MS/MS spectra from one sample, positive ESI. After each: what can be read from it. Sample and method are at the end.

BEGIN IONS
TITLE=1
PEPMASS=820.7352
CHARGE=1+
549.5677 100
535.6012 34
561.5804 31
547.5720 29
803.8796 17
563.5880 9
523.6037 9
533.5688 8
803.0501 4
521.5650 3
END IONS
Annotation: Ion formula probably C51H98NO6+. A better scan would help confirm this. Observed at 27.2 min.

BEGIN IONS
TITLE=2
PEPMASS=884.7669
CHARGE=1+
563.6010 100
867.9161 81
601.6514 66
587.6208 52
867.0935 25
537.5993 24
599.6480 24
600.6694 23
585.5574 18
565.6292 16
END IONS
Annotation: Ion formula C56H102NO6+; adduct and structure open. Observed at 27.6 min.

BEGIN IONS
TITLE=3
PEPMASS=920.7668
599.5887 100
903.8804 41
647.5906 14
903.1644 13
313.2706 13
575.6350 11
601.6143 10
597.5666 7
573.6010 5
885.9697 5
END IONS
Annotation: Ion formula probably C59H102NO6+. Observed at 27.3 min.

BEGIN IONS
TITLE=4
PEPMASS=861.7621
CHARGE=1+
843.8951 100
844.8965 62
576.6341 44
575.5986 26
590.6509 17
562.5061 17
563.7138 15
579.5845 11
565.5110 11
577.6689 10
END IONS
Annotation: Ion formula C53H101N2O6+; adduct and structure open. This ion alone may not settle the call. Observed at 27.4 min.

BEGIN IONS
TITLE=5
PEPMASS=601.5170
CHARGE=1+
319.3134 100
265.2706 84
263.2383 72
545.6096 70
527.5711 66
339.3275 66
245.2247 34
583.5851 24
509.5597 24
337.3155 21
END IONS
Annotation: Ion formula probably C39H69O4+. Some main peaks are unassigned, so the spectrum may be mixed. Observed at 28.1 min.

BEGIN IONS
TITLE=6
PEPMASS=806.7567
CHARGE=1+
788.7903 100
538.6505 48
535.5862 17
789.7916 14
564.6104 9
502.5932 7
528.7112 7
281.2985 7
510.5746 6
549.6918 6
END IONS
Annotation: Ion formula probably C51H100NO5+. Observed at 28.2 min.

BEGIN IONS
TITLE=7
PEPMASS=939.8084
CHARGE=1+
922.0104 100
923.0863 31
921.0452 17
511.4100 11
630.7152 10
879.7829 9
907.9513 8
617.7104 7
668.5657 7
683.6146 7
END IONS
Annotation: Ion formula probably C59H107N2O6+. This ion alone may not settle the call. Observed at 27.6 min.

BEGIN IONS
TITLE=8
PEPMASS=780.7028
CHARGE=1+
509.5168 100
521.5382 83
535.5332 83
523.5449 34 C35H71O2+
549.5723 31
507.4941 25
762.8795 25
763.7840 22
481.4855 18
495.5477 18 C34H71O+
END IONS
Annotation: Ion formula C48H94NO6+; adduct and structure open. Class: Glycerolipids. A better scan would help confirm this. Confidence 0.98. Observed at 27.0 min.

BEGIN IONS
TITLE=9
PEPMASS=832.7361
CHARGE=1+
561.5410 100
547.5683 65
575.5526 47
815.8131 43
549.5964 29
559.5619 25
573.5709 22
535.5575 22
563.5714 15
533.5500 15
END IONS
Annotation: Ion formula probably C52H98NO6+. Observed at 27.3 min.

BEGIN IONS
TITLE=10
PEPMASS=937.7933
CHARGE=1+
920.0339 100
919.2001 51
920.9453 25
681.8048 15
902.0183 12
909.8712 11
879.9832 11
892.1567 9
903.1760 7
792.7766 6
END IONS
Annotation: Ion formula probably C59H105N2O6+. This ion alone may not settle the call. Observed at 27.1 min.

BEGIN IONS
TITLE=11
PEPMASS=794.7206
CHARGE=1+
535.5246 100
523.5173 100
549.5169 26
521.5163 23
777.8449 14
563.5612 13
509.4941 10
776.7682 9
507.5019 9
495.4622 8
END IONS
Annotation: Ion formula probably C49H96NO6+. Observed at 27.2 min.

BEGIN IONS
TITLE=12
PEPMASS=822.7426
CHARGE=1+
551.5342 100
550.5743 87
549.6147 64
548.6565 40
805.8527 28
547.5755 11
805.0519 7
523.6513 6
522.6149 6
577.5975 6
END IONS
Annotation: Ion formula probably C51H98NO6+. The selected precursor is its M+2 isotope peak. Observed at 27.4 min.

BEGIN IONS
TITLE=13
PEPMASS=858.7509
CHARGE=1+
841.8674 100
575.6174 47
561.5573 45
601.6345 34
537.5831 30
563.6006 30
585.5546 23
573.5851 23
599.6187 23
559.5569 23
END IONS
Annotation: Ion formula probably C54H100NO6+. Observed at 27.4 min.

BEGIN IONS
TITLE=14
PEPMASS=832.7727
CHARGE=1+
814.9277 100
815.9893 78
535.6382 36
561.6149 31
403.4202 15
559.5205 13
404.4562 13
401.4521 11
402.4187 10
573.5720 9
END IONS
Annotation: Ion formula probably C53H102NO5+. A better scan would help confirm this. Observed at 28.3 min.

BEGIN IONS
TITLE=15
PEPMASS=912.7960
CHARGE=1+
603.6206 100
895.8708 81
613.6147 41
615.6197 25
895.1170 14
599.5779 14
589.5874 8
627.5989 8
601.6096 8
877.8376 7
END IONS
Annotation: Ion formula probably C58H106NO6+. A better scan would help confirm this. Observed at 27.8 min.

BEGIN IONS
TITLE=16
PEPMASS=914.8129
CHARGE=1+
897.9370 100
615.6290 82
617.6463 79
601.6279 46 C42H81O+
603.6597 32
629.6412 17
627.5958 16 C42H77NO2+•
591.6570 14
589.6360 14
880.0331 11
END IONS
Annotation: Ion formula probably C58H108NO6+. Confidence 0.80. Observed at 28.2 min.

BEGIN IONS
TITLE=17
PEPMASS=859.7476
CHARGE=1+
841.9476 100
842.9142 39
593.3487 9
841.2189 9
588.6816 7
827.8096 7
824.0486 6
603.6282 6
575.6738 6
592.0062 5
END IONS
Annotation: Ion formula probably C53H99N2O6+. This ion alone may not settle the call. Observed at 27.0 min.

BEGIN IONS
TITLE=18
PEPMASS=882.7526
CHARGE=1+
882.7510 100 C56H100NO6+ precursor
601.5079 21
95.0850 18 C7H11+
600.5023 15
599.4949 15
561.4872 14 C36H65O4+
109.1008 12 C8H13+
602.5107 10
123.1163 9 C9H15+
563.5021 8 C36H67O4+
END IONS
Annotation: Ion formula C56H100NO6+; adduct and structure open. Class: Glycerolipids. Confidence 0.99. Observed at 27.1 min.

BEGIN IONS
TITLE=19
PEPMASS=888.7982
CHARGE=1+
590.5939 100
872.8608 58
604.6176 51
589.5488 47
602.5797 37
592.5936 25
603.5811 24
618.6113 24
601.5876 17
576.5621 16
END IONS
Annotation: Ion formula probably C56H106NO6+. Observed at 28.1 min.

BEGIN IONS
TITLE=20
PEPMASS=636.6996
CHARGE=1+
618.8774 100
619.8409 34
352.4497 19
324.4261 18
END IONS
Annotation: Likely inorganic or metal-containing ion. A better scan would help confirm this. Confidence 0.78. Observed at 28.2 min.

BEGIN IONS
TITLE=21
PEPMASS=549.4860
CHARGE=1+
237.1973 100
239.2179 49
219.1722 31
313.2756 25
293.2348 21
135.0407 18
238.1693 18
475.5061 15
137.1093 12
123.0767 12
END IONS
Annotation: Ion formula C35H65O4+; adduct and structure open. A better scan would help confirm this. Observed at 27.4 min.

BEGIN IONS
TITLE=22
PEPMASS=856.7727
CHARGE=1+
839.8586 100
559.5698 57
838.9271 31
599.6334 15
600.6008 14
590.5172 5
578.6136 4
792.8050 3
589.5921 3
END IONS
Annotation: Ion formula probably C55H102NO5+. A better scan would help confirm this. Observed at 27.8 min.

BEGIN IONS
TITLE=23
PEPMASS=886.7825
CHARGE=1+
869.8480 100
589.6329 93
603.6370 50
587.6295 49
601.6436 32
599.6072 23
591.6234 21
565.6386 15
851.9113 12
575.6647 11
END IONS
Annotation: Ion formula probably C56H104NO6+. Observed at 27.9 min.

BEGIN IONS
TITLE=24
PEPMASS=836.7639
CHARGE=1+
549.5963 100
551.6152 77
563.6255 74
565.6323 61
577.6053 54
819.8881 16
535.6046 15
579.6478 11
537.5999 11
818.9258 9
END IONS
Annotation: Ion formula C52H102NO6+; adduct and structure open. A better scan would help confirm this. Observed at 27.8 min.

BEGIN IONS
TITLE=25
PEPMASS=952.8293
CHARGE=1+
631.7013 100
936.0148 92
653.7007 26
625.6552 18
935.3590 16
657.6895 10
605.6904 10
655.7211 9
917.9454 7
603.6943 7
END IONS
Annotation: Ion formula probably C61H110NO6+. Observed at 28.3 min.

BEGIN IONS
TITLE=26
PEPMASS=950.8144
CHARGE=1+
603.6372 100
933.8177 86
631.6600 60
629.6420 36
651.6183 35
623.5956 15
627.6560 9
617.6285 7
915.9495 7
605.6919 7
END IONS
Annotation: Ion formula probably C61H108NO6+. Observed at 28.0 min.

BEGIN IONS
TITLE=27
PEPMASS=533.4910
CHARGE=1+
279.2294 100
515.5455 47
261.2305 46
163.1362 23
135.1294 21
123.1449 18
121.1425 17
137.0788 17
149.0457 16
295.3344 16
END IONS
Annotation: Ion formula probably C35H65O3+. A better scan would help confirm this. Observed at 27.8 min.

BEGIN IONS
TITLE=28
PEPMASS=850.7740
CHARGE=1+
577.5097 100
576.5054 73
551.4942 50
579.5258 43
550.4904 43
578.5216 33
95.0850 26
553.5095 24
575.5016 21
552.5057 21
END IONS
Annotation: Ion formula C53H102NO6+; adduct and structure open. The selected precursor is its M+2 isotope peak. Observed at 28.0 min.

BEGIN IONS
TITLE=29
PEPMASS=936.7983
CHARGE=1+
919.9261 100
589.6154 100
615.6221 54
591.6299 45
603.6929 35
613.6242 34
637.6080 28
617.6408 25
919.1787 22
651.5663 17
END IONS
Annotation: Ion formula probably C60H106NO6+. Observed at 27.7 min.

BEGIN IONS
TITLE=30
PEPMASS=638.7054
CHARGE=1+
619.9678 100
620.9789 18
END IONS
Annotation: Likely inorganic or metal-containing ion. A better scan would help confirm this. Confidence 0.78. Observed at 28.0 min.

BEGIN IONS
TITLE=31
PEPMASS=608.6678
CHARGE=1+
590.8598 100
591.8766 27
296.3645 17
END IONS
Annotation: Ion formula probably C41H86NO+. A better scan would help confirm this. Observed at 28.1 min.

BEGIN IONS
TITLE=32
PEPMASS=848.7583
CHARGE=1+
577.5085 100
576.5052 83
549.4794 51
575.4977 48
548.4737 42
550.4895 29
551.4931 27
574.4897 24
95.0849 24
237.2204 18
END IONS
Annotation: Ion formula probably C53H100NO6+. The selected precursor is its M+2 isotope peak. Observed at 27.5 min.

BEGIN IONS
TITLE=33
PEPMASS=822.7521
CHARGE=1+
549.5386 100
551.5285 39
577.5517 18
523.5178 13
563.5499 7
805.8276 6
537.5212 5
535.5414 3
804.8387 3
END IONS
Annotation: Ion formula C51H100NO6+; adduct and structure open. A better scan would help confirm this. Some main peaks are unassigned, so the spectrum may be mixed. Observed at 28.0 min.

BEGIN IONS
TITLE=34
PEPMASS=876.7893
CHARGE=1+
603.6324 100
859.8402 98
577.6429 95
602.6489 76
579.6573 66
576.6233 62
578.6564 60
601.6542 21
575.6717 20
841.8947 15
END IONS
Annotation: Ion formula probably C55H104NO6+. The selected precursor is its M+2 isotope peak. Observed at 28.1 min.

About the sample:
Source given for the study: soil microbial community
Instrument: LTQ Orbitrap Velos Pro
This injection: time: 10 min after wet-up; method: LC-MS/MS positive mode, reversed-phase lipidomics; material: arid grassland soil; treatment: rewetting with water to 19% gravimetric water
Project: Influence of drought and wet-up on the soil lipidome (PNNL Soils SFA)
